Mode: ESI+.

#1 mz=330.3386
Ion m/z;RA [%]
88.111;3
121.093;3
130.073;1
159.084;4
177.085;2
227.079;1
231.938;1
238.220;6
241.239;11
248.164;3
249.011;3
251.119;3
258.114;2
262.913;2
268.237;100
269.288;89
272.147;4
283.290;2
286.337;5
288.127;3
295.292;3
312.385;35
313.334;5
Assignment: Best ion formula, uncertain: C20H44NO2+. Some main peaks are unassigned, so the spectrum may be mixed. Retention time: 11.4 min.

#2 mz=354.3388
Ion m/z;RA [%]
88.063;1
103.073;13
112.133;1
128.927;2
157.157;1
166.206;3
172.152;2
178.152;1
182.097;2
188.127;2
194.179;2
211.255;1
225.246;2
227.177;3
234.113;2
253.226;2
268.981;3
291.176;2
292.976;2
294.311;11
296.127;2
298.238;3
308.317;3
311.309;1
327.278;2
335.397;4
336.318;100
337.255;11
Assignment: Best ion formula, uncertain: C22H44NO2+. Some main peaks are unassigned, so the spectrum may be mixed. Retention time: 11.6 min.

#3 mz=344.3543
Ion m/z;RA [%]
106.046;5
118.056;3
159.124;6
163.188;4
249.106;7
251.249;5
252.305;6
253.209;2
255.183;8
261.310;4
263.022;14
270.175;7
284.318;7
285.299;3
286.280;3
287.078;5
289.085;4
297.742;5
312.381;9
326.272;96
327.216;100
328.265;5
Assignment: The ion is C21H46NO2+. A better scan would help confirm this. Some main peaks are unassigned, so the spectrum may be mixed. Retention time: 11.4 min.

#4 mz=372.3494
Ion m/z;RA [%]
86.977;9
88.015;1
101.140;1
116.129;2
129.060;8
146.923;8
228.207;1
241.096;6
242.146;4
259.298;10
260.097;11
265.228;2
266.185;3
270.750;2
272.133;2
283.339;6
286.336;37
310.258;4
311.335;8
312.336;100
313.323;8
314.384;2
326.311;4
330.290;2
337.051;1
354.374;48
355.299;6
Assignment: Best ion formula, uncertain: C22H46NO3+. Retention time: 11.6 min.

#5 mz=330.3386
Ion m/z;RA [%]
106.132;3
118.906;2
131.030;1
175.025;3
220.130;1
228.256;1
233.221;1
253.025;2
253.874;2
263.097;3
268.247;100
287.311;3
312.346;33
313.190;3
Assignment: The ion is C20H44NO2+. Some main peaks are unassigned, so the spectrum may be mixed. Retention time: 11.7 min.

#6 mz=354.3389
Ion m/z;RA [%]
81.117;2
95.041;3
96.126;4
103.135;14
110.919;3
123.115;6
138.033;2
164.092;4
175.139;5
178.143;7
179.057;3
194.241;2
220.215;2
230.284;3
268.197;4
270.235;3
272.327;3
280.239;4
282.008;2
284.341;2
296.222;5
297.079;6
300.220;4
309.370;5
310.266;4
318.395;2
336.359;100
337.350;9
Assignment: The ion is C22H44NO2+. A better scan would help confirm this. Some main peaks are unassigned, so the spectrum may be mixed. Retention time: 11.4 min.

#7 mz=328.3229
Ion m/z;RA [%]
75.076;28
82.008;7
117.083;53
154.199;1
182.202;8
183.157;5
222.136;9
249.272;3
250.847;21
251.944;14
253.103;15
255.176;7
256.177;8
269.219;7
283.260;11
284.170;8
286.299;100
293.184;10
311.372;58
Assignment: The ion is C20H42NO2+. Some main peaks are unassigned, so the spectrum may be mixed. Retention time: 11.5 min.

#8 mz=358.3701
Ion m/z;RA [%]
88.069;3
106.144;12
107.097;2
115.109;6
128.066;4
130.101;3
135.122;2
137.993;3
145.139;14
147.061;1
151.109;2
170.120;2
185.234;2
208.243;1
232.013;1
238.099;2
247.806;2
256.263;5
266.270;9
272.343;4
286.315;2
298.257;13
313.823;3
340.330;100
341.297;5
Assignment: Best ion formula, uncertain: C22H48NO2+. Retention time: 11.3 min.

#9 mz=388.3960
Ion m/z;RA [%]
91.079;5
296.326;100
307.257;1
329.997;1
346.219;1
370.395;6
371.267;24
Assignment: Best ion formula, uncertain: C27H50N+. Some main peaks are unassigned, so the spectrum may be mixed. Retention time: 11.4 min.

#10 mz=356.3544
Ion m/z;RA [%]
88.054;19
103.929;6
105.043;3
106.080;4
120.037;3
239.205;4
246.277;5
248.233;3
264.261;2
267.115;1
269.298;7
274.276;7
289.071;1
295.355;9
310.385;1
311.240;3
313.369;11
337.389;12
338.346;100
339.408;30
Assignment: Best ion formula, uncertain: C22H46NO2+. Retention time: 11.4 min.

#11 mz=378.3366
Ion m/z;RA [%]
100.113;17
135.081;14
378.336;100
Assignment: Best ion formula, uncertain: C22H45NNaO2+. Another ion of the same compound would help confirm this. (p = 0.86). Retention time: 11.3 min.
Peaks:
  m/z 378.336 precursor
  m/z 100.113 C6H14N+

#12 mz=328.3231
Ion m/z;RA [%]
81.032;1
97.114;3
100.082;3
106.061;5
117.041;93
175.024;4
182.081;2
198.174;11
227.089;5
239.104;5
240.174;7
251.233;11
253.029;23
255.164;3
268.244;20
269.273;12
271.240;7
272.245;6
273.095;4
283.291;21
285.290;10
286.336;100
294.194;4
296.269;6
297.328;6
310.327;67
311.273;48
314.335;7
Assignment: Best ion formula, uncertain: C20H42NO2+. Some main peaks are unassigned, so the spectrum may be mixed. Retention time: 11.3 min.

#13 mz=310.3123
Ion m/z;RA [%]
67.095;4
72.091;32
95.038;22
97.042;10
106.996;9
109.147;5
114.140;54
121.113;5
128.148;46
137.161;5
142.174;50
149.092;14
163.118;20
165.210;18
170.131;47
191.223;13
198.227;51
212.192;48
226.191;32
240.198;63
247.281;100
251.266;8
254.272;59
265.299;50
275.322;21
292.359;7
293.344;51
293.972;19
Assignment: Best ion formula, uncertain: C20H40NO+. A better scan would help confirm this. Some main peaks are unassigned, so the spectrum may be mixed. Retention time: 11.5 min.

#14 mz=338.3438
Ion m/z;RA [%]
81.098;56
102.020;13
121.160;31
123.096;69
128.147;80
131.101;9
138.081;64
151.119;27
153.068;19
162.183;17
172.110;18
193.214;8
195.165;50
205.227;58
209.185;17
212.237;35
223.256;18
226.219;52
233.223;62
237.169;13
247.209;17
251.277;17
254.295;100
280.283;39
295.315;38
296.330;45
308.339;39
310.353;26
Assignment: Best ion formula, uncertain: C22H44NO+. A better scan would help confirm this. Some main peaks are unassigned, so the spectrum may be mixed. Retention time: 11.4 min.

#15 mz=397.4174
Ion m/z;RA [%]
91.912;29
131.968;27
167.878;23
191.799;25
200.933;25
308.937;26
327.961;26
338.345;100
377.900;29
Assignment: Best ion formula, uncertain: C25H53N2O+. Retention time: 11.4 min.

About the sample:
Sample origin: Homo sapiens
Mass spectrometer: LTQ Orbitrap Velos
Study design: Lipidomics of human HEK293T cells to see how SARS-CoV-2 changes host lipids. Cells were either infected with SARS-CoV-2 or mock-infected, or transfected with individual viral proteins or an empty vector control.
Run details: time: 48 h; strain: HEK293T; material: cells; treatment: viral protein NSP7 plasmid
Project: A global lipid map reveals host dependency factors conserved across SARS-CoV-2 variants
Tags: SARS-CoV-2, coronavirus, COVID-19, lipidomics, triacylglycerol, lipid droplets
